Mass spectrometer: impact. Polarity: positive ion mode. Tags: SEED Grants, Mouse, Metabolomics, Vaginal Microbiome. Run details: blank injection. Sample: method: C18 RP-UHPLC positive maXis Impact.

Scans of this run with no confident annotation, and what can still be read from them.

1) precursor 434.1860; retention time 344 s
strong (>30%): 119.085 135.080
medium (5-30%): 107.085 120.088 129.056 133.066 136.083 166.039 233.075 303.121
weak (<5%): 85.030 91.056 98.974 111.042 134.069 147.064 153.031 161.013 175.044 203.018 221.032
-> Fragments with one fitting formula: 129.056 C6H9O3+, 119.085 C9H11+.

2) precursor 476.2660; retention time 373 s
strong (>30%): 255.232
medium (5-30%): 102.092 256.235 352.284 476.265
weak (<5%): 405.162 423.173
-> Tentative formulas, best first: C26H38NO7+, score 0.20. Fragments with one fitting formula: 102.092 C5H12NO+.

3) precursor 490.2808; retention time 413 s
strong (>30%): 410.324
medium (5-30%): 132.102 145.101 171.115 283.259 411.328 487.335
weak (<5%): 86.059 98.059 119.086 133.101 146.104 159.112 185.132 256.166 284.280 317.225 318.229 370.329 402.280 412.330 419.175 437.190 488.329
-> C22H45NNaO7S+; most likely C22H45NO7S as [M+Na]+. No structure assigned.
Peak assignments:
  410.324 C22H45NNaO4+ (loss of SO3)
  145.101 C11H13+
  132.102 C6H14NO2+
  98.059 C5H8NO+
Structure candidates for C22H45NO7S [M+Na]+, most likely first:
  CCCCCCCCCCCCCCCC(=O)OCCN(CCO)CCOS(=O)(=O)O (in silico): 20%
  not listed: 80%

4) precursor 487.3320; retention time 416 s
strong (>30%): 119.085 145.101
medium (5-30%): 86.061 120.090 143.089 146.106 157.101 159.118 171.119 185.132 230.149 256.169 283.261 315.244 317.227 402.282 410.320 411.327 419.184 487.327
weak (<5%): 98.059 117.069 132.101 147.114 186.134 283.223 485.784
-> Fragments with one fitting formula: 159.118 C12H15+, 157.101 C12H13+, 145.101 C11H13+, 119.085 C9H11+, 86.061 C4H8NO+.

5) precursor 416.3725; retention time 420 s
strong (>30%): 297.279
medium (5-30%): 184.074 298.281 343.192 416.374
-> C24H50NO4+; most likely C24H50NO4 as [M]+. No structure assigned.
Peak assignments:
  416.374 C24H50NO4+ precursor
  297.279 C19H37O2+
Structure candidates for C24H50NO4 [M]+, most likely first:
  CCCCCCCCCCCCCCCCC(=O)OCC[N+](C)(CCO)CCO (in silico): 13%
  not listed: 87%

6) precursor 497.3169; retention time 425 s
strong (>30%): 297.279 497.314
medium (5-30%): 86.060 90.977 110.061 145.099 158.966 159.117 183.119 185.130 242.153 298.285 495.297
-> Fragments with one fitting formula: 159.117 C12H15+, 110.061 C6H8NO+, 86.060 C4H8NO+.

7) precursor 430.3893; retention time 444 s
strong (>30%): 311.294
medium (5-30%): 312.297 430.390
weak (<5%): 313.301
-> [M]+ of C25H52NO4; a weak lead is bis(2-hydroxyethyl)-methyl-(2-octadecanoyloxyethyl)azanium, CCCCCCCCCCCCCCCCCC(=O)OCC[N+](C)(CCO)CCO or something close to it.
Peak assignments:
  430.390 C25H52NO4+ precursor
  311.294 C20H39O2+
Structure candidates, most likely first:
  bis(2-hydroxyethyl)-methyl-(2-octadecanoyloxyethyl)azanium, CCCCCCCCCCCCCCCCCC(=O)OCC[N+](C)(CCO)CCO as [M]+: 62%
  2-(2-prop-2-enoxyethoxy)ethyl octadecanoate, C=CCOCCOCCOC(=O)CCCCCCCCCCCCCCCCC as [M+NH4]+: 4%
  2-[2-[2-(methylamino)ethoxy]ethoxy]ethyl octadecanoate, CCCCCCCCCCCCCCCCCC(=O)OCCOCCOCCNC as [M+H]+: 3%
  not listed: 31%

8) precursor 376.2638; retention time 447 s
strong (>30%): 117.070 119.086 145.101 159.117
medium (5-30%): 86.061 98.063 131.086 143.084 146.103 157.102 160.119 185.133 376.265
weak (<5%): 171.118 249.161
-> C26H34NO+; most likely C26H33NO as [M+H]+. No structure assigned.
Peak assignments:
  376.265 C26H34NO+ precursor
  185.133 C14H17+
  171.118 C13H15+
  159.117 C12H15+
  145.101 C11H13+
  131.086 C10H11+
  119.086 C9H11+
  117.070 C9H9+
  86.061 C4H8NO+

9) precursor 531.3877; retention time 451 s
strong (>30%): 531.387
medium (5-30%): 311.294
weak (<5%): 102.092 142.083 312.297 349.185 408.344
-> C27H56NaO8+; most likely C27H56O8 as [M+Na]+. No structure assigned. Likely class: Organooxygen compounds. Another ion of the same compound would help confirm this.
Peak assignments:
  531.387 C27H56NaO8+ precursor
  311.294 C20H39O2+

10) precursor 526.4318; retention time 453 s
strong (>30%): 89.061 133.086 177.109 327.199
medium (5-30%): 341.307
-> C27H60NO8+; most likely C27H56O8 as [M+NH4]+. No structure assigned. A better scan would help confirm this.
Structure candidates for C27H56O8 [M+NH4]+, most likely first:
  CCCCCCCCCCCCCOCCOCCOCCOCCOCCOCCOCCO: 16%
  CCCCCCCCCCCC(C)OCCOCCOCCOCCOCCOCCOCCO (in silico): 5%
  not listed: 79%

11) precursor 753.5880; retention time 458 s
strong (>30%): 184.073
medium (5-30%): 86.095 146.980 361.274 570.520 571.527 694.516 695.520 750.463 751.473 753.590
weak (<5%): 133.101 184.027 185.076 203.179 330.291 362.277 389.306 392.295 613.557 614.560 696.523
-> Tentative composition C41H83N2NaO6P+.
Peak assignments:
  753.590 C41H83N2NaO6P+ precursor
  694.516 C38H74NNaO6P+ (loss of C3H9N)

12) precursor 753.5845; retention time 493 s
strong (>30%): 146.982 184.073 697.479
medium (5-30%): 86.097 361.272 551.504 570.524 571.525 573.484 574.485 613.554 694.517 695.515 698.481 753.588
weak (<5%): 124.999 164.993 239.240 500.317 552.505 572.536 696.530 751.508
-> Tentative composition C41H83N2NaO6P+.
Peak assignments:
  753.588 C41H83N2NaO6P+ precursor
  695.515 C37H73N2NaO6P+ (loss of C4H10)
  694.517 C38H74NNaO6P+ (loss of C3H9N)
  146.982 C2H5NaO4P+
  86.097 C5H12N+

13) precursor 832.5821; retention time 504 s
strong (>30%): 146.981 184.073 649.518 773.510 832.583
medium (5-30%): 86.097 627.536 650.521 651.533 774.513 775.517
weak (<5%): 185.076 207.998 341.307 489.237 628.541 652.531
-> Tentative composition C46H84NNaO8P+.
Peak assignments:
  774.513 C43H76NaO8P+•
  773.510 C43H75NaO8P+ (loss of C3H9N)
  341.307 C21H41O3+
  146.981 C2H5NaO4P+
  86.097 C5H12N+

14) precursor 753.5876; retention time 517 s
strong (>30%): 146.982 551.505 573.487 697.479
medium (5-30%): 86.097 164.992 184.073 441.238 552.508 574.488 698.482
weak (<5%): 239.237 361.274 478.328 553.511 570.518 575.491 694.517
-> Tentative composition C41H83N2NaO6P+.
Peak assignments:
  441.238 C21H39NaO6P+
  239.237 C16H31O+
  164.992 C2H7NaO5P+
  146.982 C2H5NaO4P+
  86.097 C5H12N+

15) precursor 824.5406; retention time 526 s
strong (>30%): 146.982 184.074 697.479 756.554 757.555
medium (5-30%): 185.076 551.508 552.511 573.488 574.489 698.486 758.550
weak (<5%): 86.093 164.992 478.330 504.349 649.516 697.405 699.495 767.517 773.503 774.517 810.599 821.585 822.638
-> Tentative composition C43H80NNaO10P+. Another ion of the same compound would help confirm this.
Peak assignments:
  697.405 C35H63NaO10P+
  551.508 C38H65NO+•
  146.982 C2H5NaO4P+

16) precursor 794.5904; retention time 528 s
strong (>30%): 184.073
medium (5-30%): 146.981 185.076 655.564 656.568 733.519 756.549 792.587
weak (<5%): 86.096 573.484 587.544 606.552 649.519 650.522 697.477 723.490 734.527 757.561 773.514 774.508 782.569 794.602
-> Tentatively the lipid PC 34:0;O2 (C42H84NO10P, [M+H]+). A better scan would help confirm this.
Peak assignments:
  184.073 C5H15NO4P+
  146.981 C3HNO6+•
